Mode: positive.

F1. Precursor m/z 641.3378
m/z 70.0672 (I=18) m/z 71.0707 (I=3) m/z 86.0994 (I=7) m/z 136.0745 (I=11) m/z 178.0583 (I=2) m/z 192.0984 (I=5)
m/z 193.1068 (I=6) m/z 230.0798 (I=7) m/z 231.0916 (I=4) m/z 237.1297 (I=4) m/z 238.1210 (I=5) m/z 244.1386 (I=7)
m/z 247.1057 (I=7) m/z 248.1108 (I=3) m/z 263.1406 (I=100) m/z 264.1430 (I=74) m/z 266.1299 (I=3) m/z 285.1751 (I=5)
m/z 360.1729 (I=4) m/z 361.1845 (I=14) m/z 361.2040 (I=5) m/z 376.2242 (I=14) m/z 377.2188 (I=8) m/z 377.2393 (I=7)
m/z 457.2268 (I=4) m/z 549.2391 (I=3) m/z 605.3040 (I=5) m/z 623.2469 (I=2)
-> Ion C33H46N5O8+, likely [M+H]+ of C33H45N5O8; structure open. The selected precursor is its M+1 isotope peak. (p = 0.89). Eluted at 917 s.

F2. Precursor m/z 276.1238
m/z 91.0537 (I=4)[C7H7+] m/z 124.0767 (I=13)[C7H10NO+] m/z 127.0550 (I=16)[C10H7+] m/z 128.0622 (I=59)[C10H8+•] m/z 132.0831 (I=4) m/z 141.0721 (I=4)
m/z 143.0872 (I=66) m/z 145.1101 (I=4) m/z 148.9061 (I=7) m/z 152.0640 (I=10) m/z 153.0652 (I=9) m/z 154.0787 (I=6)
m/z 156.0812 (I=9)[C11H10N+] m/z 157.0737 (I=4) m/z 167.0772 (I=11) m/z 170.0979 (I=9)[C12H12N+] m/z 171.0775 (I=25) m/z 172.1125 (I=24)[C12H14N+]
m/z 183.0989 (I=6) m/z 184.1076 (I=22) m/z 198.0794 (I=5) m/z 200.1149 (I=6) m/z 202.1243 (I=12)[C13H16NO+] m/z 212.0949 (I=9)
m/z 212.1086 (I=7)[C14H14NO+] m/z 230.1179 (I=100)[C14H16NO2+] m/z 240.0958 (I=18) m/z 258.1140 (I=50)[C15H16NO3+]
-> Ion C15H18NO4+, likely [M+H]+ of C15H17NO4; structure open. (p = 0.77). Eluted at 918 s.

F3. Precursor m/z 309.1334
m/z 65.0427 (I=7) m/z 67.0558 (I=8) m/z 78.0502 (I=8) m/z 79.0553 (I=18)[C6H7+] m/z 85.0302 (I=6) m/z 85.0705 (I=13)
m/z 89.0388 (I=32)[C7H5+] m/z 91.0551 (I=13)[C7H7+] m/z 93.0695 (I=12)[C7H9+] m/z 95.0903 (I=9) m/z 99.0737 (I=14) m/z 105.0608 (I=7)
m/z 105.0717 (I=19) m/z 117.0349 (I=43)[C8H5O+] m/z 117.0736 (I=10) m/z 123.0727 (I=10) m/z 133.0995 (I=20) m/z 135.0807 (I=12)[C9H11O+]
m/z 137.0581 (I=8) m/z 145.0280 (I=88)[C9H5O2+] m/z 149.0549 (I=31) m/z 159.1126 (I=17) m/z 177.0561 (I=100)[C10H9O3+] m/z 181.0604 (I=9)
m/z 237.1637 (I=14) m/z 251.1552 (I=11) m/z 263.1030 (I=11) m/z 291.1982 (I=23)
-> Ion C16H21O6+, likely [M+H]+ of C16H20O6; structure open. Class: Cinnamic acids and derivatives. (p = 0.85). Eluted at 919 s.
Possible structures for C16H20O6 [M+H]+ (probability): COc1cc(C=CC(=O)OCCCCCC(=O)O)ccc1O (13%); CCCCC(OC(=O)C=Cc1ccc(O)c(OC)c1)C(=O)O (11%); COc1cc(C=CC(=O)OC2COCC(O)C2C)ccc1O (9%); something else (67%)

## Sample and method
Source given for the study: vinegar
Acquired on: Agilent 5977B,  TripleTOF5600
Material: commercial vinegar
Dataset: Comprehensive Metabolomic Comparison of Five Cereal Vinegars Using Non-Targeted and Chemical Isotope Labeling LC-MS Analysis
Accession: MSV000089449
